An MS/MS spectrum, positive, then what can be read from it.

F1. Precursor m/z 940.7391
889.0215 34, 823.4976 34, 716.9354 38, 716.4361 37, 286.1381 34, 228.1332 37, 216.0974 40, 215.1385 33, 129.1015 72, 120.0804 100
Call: Ion formula probably C61H98NO6+. Much of the strong signal is not assigned to this ion. Eluted at 414 s.

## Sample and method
Organism: Homo sapiens
Mass spectrometer: maXis
Sample: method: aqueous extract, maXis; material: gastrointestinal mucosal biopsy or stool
Project: Human dataset
Keywords: Human, Gastrointestinal tract
Accession: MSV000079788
